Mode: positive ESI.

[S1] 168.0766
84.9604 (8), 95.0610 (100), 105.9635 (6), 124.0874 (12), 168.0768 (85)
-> [M+H]+ of C7H9N3O2, probably Spinacine, O=C(O)C1Cc2[nH]cnc2CN1. Likely class: Carboxylic acids and derivatives. RT = 20 s.
Assigned peaks: 95.0610: C5H7N2+ loss of C2H3NO2 | 124.0874: C6H10N3+ loss of CO2 | 168.0768: precursor
Possible structures for C7H9N3O2 [M+H]+ (probability): Spinacine, O=C(O)C1Cc2[nH]cnc2CN1: 85% | not listed: 15%

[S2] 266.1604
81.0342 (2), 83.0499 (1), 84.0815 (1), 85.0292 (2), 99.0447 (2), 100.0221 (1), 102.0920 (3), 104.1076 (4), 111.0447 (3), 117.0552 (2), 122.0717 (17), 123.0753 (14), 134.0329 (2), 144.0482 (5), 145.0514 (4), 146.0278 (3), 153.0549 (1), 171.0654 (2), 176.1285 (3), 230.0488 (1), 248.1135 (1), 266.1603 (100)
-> Losses from the precursor: C6H10O5 to 104.1076. Small ions: 122.0717 C6H8N3+, 117.0552 C5H9O3+, 104.1076 C5H14NO+, 102.0920 C5H12NO+, 84.0815 C5H10N+. Often a marker: 104.1076 (choline); isomers are possible. No formula scored well. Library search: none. RT = 21 s

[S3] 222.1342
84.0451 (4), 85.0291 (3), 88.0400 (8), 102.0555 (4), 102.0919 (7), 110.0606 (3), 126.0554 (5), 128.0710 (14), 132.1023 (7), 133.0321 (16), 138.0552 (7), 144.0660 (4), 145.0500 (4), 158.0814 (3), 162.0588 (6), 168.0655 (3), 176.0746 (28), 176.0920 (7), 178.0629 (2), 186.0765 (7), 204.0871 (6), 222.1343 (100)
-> Losses from the precursor: C2H6O to 176.0920. Small ions: 132.1023 C6H14NO2+, 102.0919 C5H12NO+, 102.0555 C4H8NO2+, 88.0400 C3H6NO2+. No formula scored well. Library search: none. RT = 21 s

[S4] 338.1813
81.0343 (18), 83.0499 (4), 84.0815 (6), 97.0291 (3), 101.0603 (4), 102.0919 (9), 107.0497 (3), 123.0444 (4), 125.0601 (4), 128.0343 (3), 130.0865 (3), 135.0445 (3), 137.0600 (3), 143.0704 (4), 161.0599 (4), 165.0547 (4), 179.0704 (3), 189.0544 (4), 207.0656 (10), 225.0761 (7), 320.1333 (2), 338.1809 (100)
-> Small ions: 143.0704 C7H11O3+, 130.0865 C6H12NO2+, 128.0343 C5H6NO3+, 125.0601 C7H9O2+, 123.0444 C7H7O2+, 107.0497 C7H7O+, 102.0919 C5H12NO+, 101.0603 C5H9O2+, 97.0291 C5H5O2+, 84.0815 C5H10N+, 83.0499 C5H7O+, 81.0343 C5H5O+. Often a marker: 84.0815 (lysine or pipecolate immonium); isomers are possible. No formula scored well. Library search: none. RT = 22 s

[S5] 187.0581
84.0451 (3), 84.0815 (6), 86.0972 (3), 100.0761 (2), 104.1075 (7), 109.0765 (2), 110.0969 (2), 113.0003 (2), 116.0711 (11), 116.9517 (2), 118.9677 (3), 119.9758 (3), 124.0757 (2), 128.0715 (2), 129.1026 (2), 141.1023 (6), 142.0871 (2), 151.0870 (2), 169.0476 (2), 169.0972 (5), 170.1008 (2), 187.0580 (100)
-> Losses from the precursor: H2O to 169.0476. Small ions: 84.0451 C4H6NO+. Often a marker: 84.0451 (glutamate or glutamine fragment); isomers are possible. No formula scored well. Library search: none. RT = 22 s

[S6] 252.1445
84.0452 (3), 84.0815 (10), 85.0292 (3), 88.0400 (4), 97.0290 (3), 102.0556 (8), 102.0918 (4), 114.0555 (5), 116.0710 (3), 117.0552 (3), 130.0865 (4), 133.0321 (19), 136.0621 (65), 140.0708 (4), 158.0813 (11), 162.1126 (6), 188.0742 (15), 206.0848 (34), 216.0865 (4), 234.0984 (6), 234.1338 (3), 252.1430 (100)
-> Small ions: 136.0621 C5H6N5+, 130.0865 C6H12NO2+, 102.0918 C5H12NO+, 102.0556 C4H8NO2+, 88.0400 C3H6NO2+, 84.0815 C5H10N+. Often a marker: 136.0621 (protonated adenine), 84.0815 (lysine or pipecolate immonium); isomers are possible. No formula scored well. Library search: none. RT = 22 s

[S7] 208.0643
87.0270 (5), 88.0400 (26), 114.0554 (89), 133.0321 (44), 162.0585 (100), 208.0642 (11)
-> [M+H]+ of C7H13NO4S, probably 2-(carboxymethylamino)-4-methylsulfanylbutanoic acid, CSCCC(NCC(=O)O)C(=O)O. Likely class: Carboxylic acids and derivatives. RT = 24 s.
Assigned peaks: 87.0270: C4H7S+ | 88.0400: C3H6NO2+ | 114.0554: C5H8NO2+ loss of C2H6O2S | 133.0321: C5H9O2S+ from *C(CCSC)C(=O)O | 162.0585: C6H12NO2S+ loss of CH2O2 | 208.0642: precursor
Possible structures for C7H13NO4S [M+H]+ (probability): 2-(carboxymethylamino)-4-methylsulfanylbutanoic acid, CSCCC(NCC(=O)O)C(=O)O: 74% | not listed: 26%

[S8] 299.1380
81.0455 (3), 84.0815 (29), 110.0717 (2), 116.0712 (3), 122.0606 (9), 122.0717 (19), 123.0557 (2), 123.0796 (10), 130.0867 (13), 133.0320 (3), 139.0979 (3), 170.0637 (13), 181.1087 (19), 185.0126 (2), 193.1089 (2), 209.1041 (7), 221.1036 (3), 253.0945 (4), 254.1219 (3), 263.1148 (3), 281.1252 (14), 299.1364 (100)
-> Ion formula probably C12H19N4O5+. RT = 26 s.
Assigned peaks: 81.0455: C4H5N2+ | 84.0815: C5H10N+ | 110.0717: C5H8N3+ | 116.0712: C5H10NO2+ | 122.0606: C7H8NO+ | 122.0717: C6H8N3+ | 123.0557: C6H7N2O+ | 123.0796: C6H9N3+• | 130.0867: C6H12NO2+ | 139.0979: C6H11N4+ | 181.1087: C8H13N4O+ | 193.1089: C9H13N4O+ | 209.1041: C9H13N4O2+ loss of C3H6O3 | 221.1036: C10H13N4O2+ loss of C2H6O3 | 253.0945: C10H13N4O4+ loss of C2H6O | 263.1148: C12H15N4O3+ loss of 2 H2O | 281.1252: C12H17N4O4+ loss of H2O | 299.1364: precursor

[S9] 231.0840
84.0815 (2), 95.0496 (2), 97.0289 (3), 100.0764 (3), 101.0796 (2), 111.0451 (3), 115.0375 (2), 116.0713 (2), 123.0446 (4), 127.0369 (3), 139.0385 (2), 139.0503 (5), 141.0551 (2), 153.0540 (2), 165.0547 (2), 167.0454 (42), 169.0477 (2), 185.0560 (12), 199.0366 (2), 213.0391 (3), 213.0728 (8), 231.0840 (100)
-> Ion formula probably C8H16NaO6+. This spectrum alone may not be enough to confirm it. RT = 27 s

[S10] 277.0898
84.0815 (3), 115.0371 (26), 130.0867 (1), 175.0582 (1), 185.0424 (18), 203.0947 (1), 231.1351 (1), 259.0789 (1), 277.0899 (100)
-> Losses from the precursor: C6H10O5 to 115.0371. Small ions: 84.0815 C5H10N+. No formula scored well. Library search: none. RT = 30 s

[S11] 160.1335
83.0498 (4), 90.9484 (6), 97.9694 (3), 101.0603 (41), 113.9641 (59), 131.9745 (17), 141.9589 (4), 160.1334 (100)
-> Ion formula probably C8H18NO2+. RT = 31 s

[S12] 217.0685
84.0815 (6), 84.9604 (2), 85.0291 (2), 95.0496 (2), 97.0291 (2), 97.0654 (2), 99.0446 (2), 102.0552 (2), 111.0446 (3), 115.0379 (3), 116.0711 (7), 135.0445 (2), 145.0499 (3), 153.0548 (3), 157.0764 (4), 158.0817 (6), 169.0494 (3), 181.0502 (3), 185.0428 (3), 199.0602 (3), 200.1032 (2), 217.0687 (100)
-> Losses from the precursor: CH4O to 185.0428. Small ions: 157.0764 C10H9N2+. No formula scored well. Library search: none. RT = 31 s

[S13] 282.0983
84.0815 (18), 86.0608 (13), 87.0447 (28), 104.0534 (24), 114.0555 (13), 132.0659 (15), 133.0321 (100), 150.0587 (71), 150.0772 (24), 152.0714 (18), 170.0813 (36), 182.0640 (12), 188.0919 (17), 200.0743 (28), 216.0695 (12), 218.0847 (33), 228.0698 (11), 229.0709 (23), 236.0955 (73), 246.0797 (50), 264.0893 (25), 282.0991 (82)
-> Losses from the precursor: H2O to 264.0893. Small ions: 152.0714 C8H10NO2+, 132.0659 C5H10NO3+, 114.0555 C5H8NO2+, 87.0447 C4H7O2+, 86.0608 C4H8NO+, 84.0815 C5H10N+. Often a marker: 84.0815 (lysine or pipecolate immonium); isomers are possible. No formula scored well. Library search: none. RT = 31 s

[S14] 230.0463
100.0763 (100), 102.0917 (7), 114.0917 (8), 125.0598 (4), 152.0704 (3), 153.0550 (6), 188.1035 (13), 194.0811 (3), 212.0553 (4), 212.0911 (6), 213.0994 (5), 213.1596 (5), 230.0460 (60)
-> Tentatively 2-(carboxymethylamino)-4-methylsulfanylbutanoic acid, CSCCC(NCC(=O)O)C(=O)O (C7H13NO4S, [M+Na]+). Likely class: Carboxylic acids and derivatives. Another ion of the same compound would help confirm this. RT = 32 s.
Assigned peaks: 100.0763: C5H10NO+ | 102.0917: C5H12NO+ | 114.0917: C6H12NO+ | 230.0460: precursor

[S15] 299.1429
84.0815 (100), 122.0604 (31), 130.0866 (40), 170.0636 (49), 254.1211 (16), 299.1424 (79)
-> Losses from the precursor: CH3NO to 254.1211. Formula candidates: C14H23N2O3S+ 0.84. If right, neutral C14H22N2O3S, [M+H]+. Under C14H23N2O3S+: main product ions: 254.1211 C13H20NO2S+, 170.0636 C8H12NOS+, 130.0866 C6H12NO2+, 122.0604 C7H8NO+, 84.0815 C5H10N+. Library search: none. RT = 33 s

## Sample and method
Organism: Mus musculus
Acquired on: Q Exactive
Method: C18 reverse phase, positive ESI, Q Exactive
Health: healthy
Treatment: iron-deficient diet
Time: day 96
Extract: methanol-water (4:1)
Material: feces
Title: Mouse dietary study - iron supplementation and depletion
